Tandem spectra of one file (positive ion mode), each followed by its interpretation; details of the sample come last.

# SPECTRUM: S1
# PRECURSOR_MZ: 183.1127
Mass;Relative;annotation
71.0609;0.02;C3H7N2+
72.9120;0.02;
84.0813;0.13;C5H10N+ loss of C4H5NO2
99.0557;0.26;C4H7N2O+ loss of C5H8O
110.0714;0.02;
112.0758;0.05;C6H10NO+ loss of C3H5NO
123.0918;0.16;C7H11N2+ loss of C2H4O2
124.9999;0.02;
127.0504;0.07;C5H7N2O2+ loss of C4H8
136.0760;0.02;C8H10NO+ loss of CH5NO
137.0706;0.02;C7H9N2O+ loss of C2H6O
139.0865;0.02;C7H11N2O+ loss of C2H4O
153.1021;0.03;C8H13N2O+ loss of CH2O
155.1180;0.17;C8H15N2O+ loss of CO
165.0553;0.02;
166.0499;0.03;
183.1128;1.00;C9H15N2O2+ precursor
Best ion formula, uncertain: C9H15N2O2+. May be an in-source fragment. RT = 825 s CE 35.

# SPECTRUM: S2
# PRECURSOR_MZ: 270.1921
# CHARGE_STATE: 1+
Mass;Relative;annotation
98.0605;0.04;C5H8NO+
183.1492;0.30;C10H19N2O+ loss of C2H5N3O
211.1441;1.00;C11H19N2O2+ loss of CH5N3
212.1477;0.04;
253.1659;0.15;C12H21N4O2+ loss of NH3
270.1923;0.91;C12H24N5O2+ precursor
Tentatively cyclo(L-Leu-Arg), CC(C)CC1NC(=O)C(CCCNC(=N)N)NC1=O or a related isomer (C12H23N5O2, [M+H]+). Likely class: Carboxylic acids and derivatives. RT = 824 s CE 35.
Structure candidates for C12H23N5O2 [M+H]+, most likely first: cyclo(L-Leu-Arg), CC(C)CC1NC(=O)C(CCCNC(=N)N)NC1=O (0.36); CCC(C)C1NC(=O)C(CCCNC(=N)N)NC1=O (in silico) (0.08); other (0.56)

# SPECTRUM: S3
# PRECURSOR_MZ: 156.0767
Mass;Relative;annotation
85.0766;0.05;C4H9N2+ loss of C2HNO2
95.0608;0.08;C5H7N2+ loss of CH3NO2
110.0716;1.00;C5H8N3+ loss of CH2O2
156.0768;0.24;C6H10N3O2+ precursor
Tentatively histidine, NC(Cc1c[nH]cn1)C(=O)O (C6H9N3O2, [M+H]+). Likely class: Carboxylic acids and derivatives. RT = 821 s CE 35.
Structure candidates for C6H9N3O2 [M+H]+, most likely first: histidine, NC(Cc1c[nH]cn1)C(=O)O (0.55); other (0.45)

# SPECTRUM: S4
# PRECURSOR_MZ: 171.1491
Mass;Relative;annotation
72.0450;0.15;C3H6NO+ loss of C6H13N
83.0861;0.04;C6H11+ loss of C3H8N2O
89.0714;0.32;C3H9N2O+ loss of C6H10
114.0917;0.04;C6H12NO+ loss of C3H7N
125.1074;1.00;C7H13N2+ loss of C2H6O
126.0914;0.06;C7H12NO+ loss of C2H7N
126.1107;0.05;
142.0864;0.05;
153.1023;0.05;
154.0860;0.08;
171.1491;0.53;C9H19N2O+ precursor
Likely formula C9H18N2O ([M+H]+, ion C9H19N2O+). The spectrum may be mixed. RT = 824 s CE 35.

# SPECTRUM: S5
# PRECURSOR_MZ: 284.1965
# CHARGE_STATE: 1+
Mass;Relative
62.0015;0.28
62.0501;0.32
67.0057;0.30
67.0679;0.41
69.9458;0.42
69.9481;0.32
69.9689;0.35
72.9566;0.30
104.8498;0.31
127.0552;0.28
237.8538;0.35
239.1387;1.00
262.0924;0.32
Best ion formula, uncertain: C14H26N3O3+. A better scan would help confirm this. Much of the strong signal is not assigned to this ion. RT = 823 s CE 35.

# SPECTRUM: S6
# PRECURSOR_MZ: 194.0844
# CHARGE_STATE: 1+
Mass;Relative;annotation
71.0736;0.04;
72.0814;0.47;C4H10N+
123.0112;0.25;C3H7O3S+ loss of C4H9N
135.0441;0.11;
147.0807;0.05;
148.0390;0.02;
163.0388;0.03;
176.9617;0.03;
194.0845;1.00;C7H16NO3S+ precursor
Tentatively 3-[2-hydroxypropyl(methyl)amino]propane-1-sulfonic acid, CC(O)CN(C)CCCS(=O)(=O)O or a related isomer (C7H17NO4S, [M+H-H2O]+). RT = 826 s CE 35.
Structure candidates for C7H17NO4S [M+H-H2O]+, most likely first: 3-[2-hydroxypropyl(methyl)amino]propane-1-sulfonic acid, CC(O)CN(C)CCCS(=O)(=O)O (0.27); C[N+](C)(CCO)CCCS(=O)(=O)[O-] (0.03); other (0.70)

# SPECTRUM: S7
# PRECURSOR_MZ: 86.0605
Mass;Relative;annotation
57.0343;0.06;C3H5O+ loss of CH3N
57.8976;0.07;
58.0659;0.06;C3H8N+ loss of CO
69.0342;0.47;C4H5O+ loss of NH3
71.0736;0.13;
86.0606;1.00;C4H8NO+ precursor
Best ion formula, uncertain: C4H8NO+. RT = 822 s CE 35.
Structure candidates, most likely first: gamma-Aminobutyric acid, NCCCC(=O)O as [M+H-H2O]+ (0.21); crotonoamide, CC=CC(N)=O as [M+H]+ (0.05); Methacrylamide, C=C(C)C(N)=O as [M+H]+ (0.04); other (0.70)

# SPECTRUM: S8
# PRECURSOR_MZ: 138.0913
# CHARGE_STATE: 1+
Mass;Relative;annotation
121.0649;1.00;C8H9O+ loss of NH3
138.0912;0.09;C8H12NO+ precursor
The ion is C8H12NO+. A better scan would help confirm this. RT = 825 s CE 35.

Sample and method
Source: Bacteroides fragilis
Instrument: Thermo Q-Exactive HF
Study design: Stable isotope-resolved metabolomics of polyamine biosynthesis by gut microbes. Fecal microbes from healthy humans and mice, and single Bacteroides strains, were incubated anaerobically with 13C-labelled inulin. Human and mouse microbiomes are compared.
Time: 24 h
Method: HILIC-HRMS
Material: microbial cells
Treatment: 13C-labelled inulin tracer
Strain: ATCC 25285
Data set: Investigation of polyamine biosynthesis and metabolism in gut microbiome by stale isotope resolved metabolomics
